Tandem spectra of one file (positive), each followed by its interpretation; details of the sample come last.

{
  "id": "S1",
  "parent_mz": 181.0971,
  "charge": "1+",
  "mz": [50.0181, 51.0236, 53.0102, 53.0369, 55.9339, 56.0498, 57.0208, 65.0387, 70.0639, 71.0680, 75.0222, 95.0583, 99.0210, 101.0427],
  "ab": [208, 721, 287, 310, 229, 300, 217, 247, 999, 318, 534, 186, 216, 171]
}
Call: Tentative composition C9H13N2O2+. RT 0.6 min.
Annotated peaks: m/z 70.0639 C4H8N+ loss of C5H5NO2 | m/z 65.0387 C5H5+ loss of C4H8N2O2 | m/z 56.0498 C3H6N+ loss of C6H7NO2 | m/z 53.0369 C4H5+ loss of C5H8N2O2 | m/z 51.0236 C4H3+ loss of C5H10N2O2

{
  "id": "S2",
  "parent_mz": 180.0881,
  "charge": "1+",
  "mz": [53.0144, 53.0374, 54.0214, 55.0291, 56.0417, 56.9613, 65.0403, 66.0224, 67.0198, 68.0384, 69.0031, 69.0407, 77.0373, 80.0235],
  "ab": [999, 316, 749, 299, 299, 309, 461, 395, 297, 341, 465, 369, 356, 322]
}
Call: Tentative composition C7H10N5O+. RT 0.7 min.
Annotated peaks: m/z 80.0235 C3H2N3+ loss of C4H8N2O | m/z 55.0291 C2H3N2+ loss of C5H7N3O | m/z 53.0374 C4H5+ loss of C3H5N5O | m/z 53.0144 C2HN2+ loss of C5H9N3O
Ranked candidates for C7H9N5O [M+H]+: 2-imino-1,3-dimethyl-7H-purin-6-one, Cn1c(=O)c2[nH]cnc2n(C)c1=N (18%) | something else (82%)

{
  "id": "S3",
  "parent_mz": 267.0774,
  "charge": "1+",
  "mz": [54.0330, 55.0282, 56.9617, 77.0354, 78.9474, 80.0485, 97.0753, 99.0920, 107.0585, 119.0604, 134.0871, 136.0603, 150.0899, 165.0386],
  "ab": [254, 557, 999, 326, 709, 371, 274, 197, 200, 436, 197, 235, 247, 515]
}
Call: Small ions: 99.0920 C5H11N2+, 55.0282 C2H3N2+, 54.0330 C3H4N+. RT 0.4 min.

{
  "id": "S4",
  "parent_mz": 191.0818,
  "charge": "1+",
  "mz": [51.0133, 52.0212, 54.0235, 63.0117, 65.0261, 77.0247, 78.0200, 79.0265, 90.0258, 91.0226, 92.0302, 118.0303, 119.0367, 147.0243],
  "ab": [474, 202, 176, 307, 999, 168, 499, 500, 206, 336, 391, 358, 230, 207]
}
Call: The ion is C10H11N2O2+. A better scan would help confirm this. Much of the strong signal is not assigned to this ion. RT 0.5 min.

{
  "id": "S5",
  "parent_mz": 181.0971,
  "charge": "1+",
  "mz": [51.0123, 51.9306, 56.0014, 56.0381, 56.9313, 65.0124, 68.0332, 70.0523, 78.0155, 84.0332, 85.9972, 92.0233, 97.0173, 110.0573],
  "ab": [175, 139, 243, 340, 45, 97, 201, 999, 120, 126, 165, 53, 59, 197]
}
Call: Tentative composition C9H13N2O2+. A better scan would help confirm this. RT 0.6 min.
Annotated peaks: m/z 65.0124 C3HN2+ loss of C6H12O2

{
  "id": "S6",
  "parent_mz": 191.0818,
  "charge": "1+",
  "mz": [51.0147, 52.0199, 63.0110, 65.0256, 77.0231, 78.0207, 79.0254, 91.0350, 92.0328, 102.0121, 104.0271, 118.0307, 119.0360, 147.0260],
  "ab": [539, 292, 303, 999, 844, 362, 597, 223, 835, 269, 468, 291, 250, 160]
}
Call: The ion is C10H11N2O2+. A better scan would help confirm this. Much of the strong signal is not assigned to this ion. RT 0.5 min.

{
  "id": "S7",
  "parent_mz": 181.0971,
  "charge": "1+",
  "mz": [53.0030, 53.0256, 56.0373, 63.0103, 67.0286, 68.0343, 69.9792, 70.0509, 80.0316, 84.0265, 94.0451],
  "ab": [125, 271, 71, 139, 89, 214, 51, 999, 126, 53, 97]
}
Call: Tentative composition C9H13N2O2+. A better scan would help confirm this. RT 0.5 min.
Annotated peaks: m/z 67.0286 C3H3N2+ loss of C6H10O2 | m/z 53.0030 C3HO+ loss of C6H12N2O

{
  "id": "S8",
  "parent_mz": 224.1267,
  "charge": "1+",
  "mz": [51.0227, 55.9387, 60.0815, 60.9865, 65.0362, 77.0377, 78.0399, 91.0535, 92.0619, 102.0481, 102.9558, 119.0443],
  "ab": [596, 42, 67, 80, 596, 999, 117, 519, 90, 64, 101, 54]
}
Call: The ion is C12H18NO3+. A better scan would help confirm this. RT 0.3 min.
Annotated peaks: m/z 91.0535 C7H7+ loss of C5H11NO3 | m/z 77.0377 C6H5+ loss of C6H13NO3 | m/z 60.0815 C3H10N+ loss of C9H8O3 | m/z 51.0227 C4H3+ loss of C8H15NO3

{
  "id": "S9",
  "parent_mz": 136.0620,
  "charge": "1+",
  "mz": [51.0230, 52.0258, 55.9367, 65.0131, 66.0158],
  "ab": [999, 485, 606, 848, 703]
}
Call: Tentative composition C5H6N5+. RT 0.4 min.
Annotated peaks: m/z 65.0131 C3HN2+ loss of C2H5N3

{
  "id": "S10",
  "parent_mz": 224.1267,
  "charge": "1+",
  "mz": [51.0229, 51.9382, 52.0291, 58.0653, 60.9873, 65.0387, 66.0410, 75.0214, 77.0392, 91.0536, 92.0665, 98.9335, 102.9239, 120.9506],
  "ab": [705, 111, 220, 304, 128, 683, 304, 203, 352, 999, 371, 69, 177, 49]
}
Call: The ion is C12H18NO3+. A better scan would help confirm this. RT 0.3 min.
Annotated peaks: m/z 91.0536 C7H7+ loss of C5H11NO3 | m/z 77.0392 C6H5+ loss of C6H13NO3 | m/z 65.0387 C5H5+ loss of C7H13NO3 | m/z 58.0653 C3H8N+ loss of C9H10O3 | m/z 51.0229 C4H3+ loss of C8H15NO3

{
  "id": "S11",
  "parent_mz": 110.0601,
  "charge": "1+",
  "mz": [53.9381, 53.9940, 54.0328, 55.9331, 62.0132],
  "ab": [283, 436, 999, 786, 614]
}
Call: The ion is C6H8NO+. A better scan would help confirm this. Much of the strong signal is not assigned to this ion. RT 0.4 min.

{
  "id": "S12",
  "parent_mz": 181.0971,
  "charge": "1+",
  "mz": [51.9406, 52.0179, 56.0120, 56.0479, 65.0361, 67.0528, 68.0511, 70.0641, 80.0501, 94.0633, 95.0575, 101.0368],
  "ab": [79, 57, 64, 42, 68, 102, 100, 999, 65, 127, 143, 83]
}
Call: Tentative composition C9H13N2O2+. RT 0.6 min.
Annotated peaks: m/z 101.0368 C8H5+ loss of CH8N2O2 | m/z 94.0633 C6H8N+ loss of C3H5NO2 | m/z 80.0501 C5H6N+ loss of C4H7NO2 | m/z 70.0641 C4H8N+ loss of C5H5NO2 | m/z 67.0528 C5H7+ loss of C4H6N2O2 | m/z 56.0479 C3H6N+ loss of C6H7NO2 | m/z 56.0120 C2H2NO+ loss of C7H11NO | m/z 52.0179 C3H2N+ loss of C6H11NO2

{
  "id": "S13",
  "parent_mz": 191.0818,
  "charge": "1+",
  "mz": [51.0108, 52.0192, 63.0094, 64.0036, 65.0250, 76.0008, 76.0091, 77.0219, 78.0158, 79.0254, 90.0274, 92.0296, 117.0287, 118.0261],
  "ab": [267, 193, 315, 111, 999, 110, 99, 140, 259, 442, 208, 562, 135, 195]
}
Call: The ion is C10H11N2O2+. A better scan would help confirm this. Much of the strong signal is not assigned to this ion. RT 0.5 min.

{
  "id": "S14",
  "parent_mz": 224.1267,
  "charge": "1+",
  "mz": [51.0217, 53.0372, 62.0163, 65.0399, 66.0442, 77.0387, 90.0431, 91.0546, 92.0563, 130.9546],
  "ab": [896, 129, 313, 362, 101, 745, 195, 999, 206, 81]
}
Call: The ion is C12H18NO3+. A better scan would help confirm this. RT 0.1 min.
Annotated peaks: m/z 91.0546 C7H7+ loss of C5H11NO3 | m/z 77.0387 C6H5+ loss of C6H13NO3 | m/z 65.0399 C5H5+ loss of C7H13NO3 | m/z 53.0372 C4H5+ loss of C8H13NO3 | m/z 51.0217 C4H3+ loss of C8H15NO3

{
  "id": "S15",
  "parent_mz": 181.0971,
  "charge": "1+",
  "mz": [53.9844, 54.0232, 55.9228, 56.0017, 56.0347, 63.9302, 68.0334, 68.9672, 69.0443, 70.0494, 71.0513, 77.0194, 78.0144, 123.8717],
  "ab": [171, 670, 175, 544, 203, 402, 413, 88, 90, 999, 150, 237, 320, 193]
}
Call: Tentative composition C9H13N2O2+. A better scan would help confirm this. Much of the strong signal is not assigned to this ion. RT 0.5 min.

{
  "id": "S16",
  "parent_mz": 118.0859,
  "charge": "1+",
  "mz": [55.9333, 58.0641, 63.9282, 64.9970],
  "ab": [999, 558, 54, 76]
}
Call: The ion is C5H12NO2+. Much of the strong signal is not assigned to this ion. RT 0.2 min.

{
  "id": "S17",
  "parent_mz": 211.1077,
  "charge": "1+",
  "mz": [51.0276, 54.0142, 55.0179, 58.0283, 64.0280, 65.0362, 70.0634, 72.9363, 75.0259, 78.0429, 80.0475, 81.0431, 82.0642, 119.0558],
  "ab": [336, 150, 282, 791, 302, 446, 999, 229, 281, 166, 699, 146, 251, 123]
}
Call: Ion C10H15N2O3+, likely [M+H]+ of C10H14N2O3; structure open. RT 0.7 min.
Annotated peaks: m/z 82.0642 C5H8N+ loss of C5H7NO3 | m/z 81.0431 C4H5N2+ loss of C6H10O3 | m/z 70.0634 C4H8N+ loss of C6H7NO3 | m/z 58.0283 C2H4NO+ loss of C8H11NO2 | m/z 55.0179 C3H3O+ loss of C7H12N2O2

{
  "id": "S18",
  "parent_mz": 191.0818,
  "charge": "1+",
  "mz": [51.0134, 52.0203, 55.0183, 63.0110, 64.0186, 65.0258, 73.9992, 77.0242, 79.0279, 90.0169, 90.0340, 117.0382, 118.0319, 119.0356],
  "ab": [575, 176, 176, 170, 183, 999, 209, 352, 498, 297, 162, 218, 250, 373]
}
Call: Ion C10H11N2O2+, likely [M+H]+ of C10H10N2O2; structure open. A better scan would help confirm this. RT 0.5 min.
Annotated peaks: m/z 90.0340 C6H4N+ loss of C4H7NO2 | m/z 79.0279 C4H3N2+ loss of C6H8O2 | m/z 64.0186 C4H2N+ loss of C6H9NO2 | m/z 55.0183 C3H3O+ loss of C7H8N2O

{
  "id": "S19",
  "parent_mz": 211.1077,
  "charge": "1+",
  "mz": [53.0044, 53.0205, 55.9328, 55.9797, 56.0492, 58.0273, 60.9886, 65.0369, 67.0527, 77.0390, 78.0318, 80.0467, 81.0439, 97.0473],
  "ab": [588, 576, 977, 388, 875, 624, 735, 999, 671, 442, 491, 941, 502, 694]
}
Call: Tentative composition C10H15N2O3+. A better scan would help confirm this. RT 0.7 min.

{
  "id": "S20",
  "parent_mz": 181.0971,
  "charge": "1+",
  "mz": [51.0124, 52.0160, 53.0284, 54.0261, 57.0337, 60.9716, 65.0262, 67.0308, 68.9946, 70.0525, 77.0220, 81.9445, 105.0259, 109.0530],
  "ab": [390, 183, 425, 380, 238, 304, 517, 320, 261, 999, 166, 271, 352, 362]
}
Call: Tentative composition C9H13N2O2+. A better scan would help confirm this. Much of the strong signal is not assigned to this ion. RT 0.6 min.

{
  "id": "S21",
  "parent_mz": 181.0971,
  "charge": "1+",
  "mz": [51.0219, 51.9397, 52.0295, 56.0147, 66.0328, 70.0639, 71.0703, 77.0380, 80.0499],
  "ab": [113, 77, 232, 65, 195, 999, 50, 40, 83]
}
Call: Tentative composition C9H13N2O2+. RT 0.5 min.
Annotated peaks: m/z 80.0499 C5H6N+ loss of C4H7NO2 | m/z 77.0380 C6H5+ loss of C3H8N2O2 | m/z 70.0639 C4H8N+ loss of C5H5NO2 | m/z 66.0328 C4H4N+ loss of C5H9NO2 | m/z 51.0219 C4H3+ loss of C5H10N2O2

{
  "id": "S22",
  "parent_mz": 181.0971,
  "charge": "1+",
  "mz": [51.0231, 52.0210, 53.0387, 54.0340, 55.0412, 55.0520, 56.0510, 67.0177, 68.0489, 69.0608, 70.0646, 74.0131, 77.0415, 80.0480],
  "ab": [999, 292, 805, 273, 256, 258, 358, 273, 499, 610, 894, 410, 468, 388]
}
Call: Tentative composition C9H13N2O2+. RT 0.6 min.
Annotated peaks: m/z 80.0480 C5H6N+ loss of C4H7NO2 | m/z 70.0646 C4H8N+ loss of C5H5NO2 | m/z 68.0489 C4H6N+ loss of C5H7NO2 | m/z 67.0177 C4H3O+ loss of C5H10N2O | m/z 54.0340 C3H4N+ loss of C6H9NO2 | m/z 53.0387 C4H5+ loss of C5H8N2O2 | m/z 51.0231 C4H3+ loss of C5H10N2O2

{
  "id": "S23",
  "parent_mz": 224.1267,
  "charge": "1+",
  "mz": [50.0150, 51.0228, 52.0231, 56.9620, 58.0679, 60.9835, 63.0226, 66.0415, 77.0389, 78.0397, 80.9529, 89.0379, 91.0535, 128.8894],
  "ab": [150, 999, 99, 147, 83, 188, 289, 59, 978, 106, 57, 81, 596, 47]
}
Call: The ion is C12H18NO3+. A better scan would help confirm this. RT 0.2 min.
Annotated peaks: m/z 91.0535 C7H7+ loss of C5H11NO3 | m/z 89.0379 C7H5+ loss of C5H13NO3 | m/z 77.0389 C6H5+ loss of C6H13NO3 | m/z 63.0226 C5H3+ loss of C7H15NO3 | m/z 51.0228 C4H3+ loss of C8H15NO3

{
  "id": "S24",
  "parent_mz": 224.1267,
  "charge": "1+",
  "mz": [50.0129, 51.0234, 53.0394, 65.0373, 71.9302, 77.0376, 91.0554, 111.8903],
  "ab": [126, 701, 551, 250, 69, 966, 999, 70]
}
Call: The ion is C12H18NO3+. A better scan would help confirm this. RT 0.2 min.
Annotated peaks: m/z 91.0554 C7H7+ loss of C5H11NO3 | m/z 77.0376 C6H5+ loss of C6H13NO3 | m/z 65.0373 C5H5+ loss of C7H13NO3 | m/z 53.0394 C4H5+ loss of C8H13NO3 | m/z 51.0234 C4H3+ loss of C8H15NO3

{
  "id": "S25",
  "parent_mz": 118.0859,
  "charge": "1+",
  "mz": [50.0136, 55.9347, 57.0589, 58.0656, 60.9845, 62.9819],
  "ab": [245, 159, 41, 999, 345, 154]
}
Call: Tentative composition C5H12NO2+. Likely class: Carboxylic acids and derivatives. RT 0.2 min.
Annotated peaks: m/z 58.0656 C3H8N+ loss of C2H4O2

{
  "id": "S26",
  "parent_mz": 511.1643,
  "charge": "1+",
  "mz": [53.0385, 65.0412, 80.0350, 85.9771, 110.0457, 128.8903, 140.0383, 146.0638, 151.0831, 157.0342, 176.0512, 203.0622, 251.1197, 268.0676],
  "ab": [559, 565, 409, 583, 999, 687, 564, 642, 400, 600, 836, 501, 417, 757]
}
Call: Not annotated. RT 0.6 min.

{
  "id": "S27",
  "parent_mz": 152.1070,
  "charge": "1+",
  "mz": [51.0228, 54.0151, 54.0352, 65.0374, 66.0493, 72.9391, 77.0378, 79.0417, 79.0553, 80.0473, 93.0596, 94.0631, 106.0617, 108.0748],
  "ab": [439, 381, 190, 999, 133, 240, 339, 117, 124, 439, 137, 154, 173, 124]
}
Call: Ion C9H14NO+, likely [M+H]+ of C9H13NO; structure open. RT 0.7 min.
Annotated peaks: m/z 79.0553 C6H7+ loss of C3H7NO | m/z 77.0378 C6H5+ loss of C3H9NO | m/z 65.0374 C5H5+ loss of C4H9NO | m/z 54.0352 C3H4N+ loss of C6H10O | m/z 51.0228 C4H3+ loss of C5H11NO

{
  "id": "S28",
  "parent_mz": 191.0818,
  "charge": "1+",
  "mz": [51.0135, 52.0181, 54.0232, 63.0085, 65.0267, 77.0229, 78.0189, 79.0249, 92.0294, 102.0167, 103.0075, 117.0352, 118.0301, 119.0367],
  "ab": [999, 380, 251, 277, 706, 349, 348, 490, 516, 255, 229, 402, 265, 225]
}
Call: The ion is C10H11N2O2+. A better scan would help confirm this. Much of the strong signal is not assigned to this ion. RT 0.5 min.

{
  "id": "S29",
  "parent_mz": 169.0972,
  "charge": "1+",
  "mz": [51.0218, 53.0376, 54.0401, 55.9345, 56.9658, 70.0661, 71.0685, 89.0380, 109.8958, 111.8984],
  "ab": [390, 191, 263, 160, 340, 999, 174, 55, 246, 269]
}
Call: Ion C8H13N2O2+, likely [M+H]+ of C8H12N2O2; structure open. A better scan would help confirm this. RT 0.6 min.
Annotated peaks: m/z 89.0380 C7H5+ loss of CH8N2O2 | m/z 70.0661 C4H8N+ loss of C4H5NO2 | m/z 53.0376 C4H5+ loss of C4H8N2O2 | m/z 51.0218 C4H3+ loss of C4H10N2O2
Ranked candidates for C8H14N2O3 [M+H-H2O]+: Alanyl-proline, CC(N)C(=O)N1CCCC1C(=O)O (17%) | something else (83%)

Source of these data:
Organism: Antarctic bacteria
Acquired on: Agilent QTOF
Study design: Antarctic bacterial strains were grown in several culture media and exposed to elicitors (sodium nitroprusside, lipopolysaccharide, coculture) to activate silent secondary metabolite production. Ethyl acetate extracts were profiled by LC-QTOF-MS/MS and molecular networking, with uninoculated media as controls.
This injection: medium: YES
Dataset: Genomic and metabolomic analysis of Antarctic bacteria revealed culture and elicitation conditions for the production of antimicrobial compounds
Tags: Metabolome, Antarctic, Bacteria
Repository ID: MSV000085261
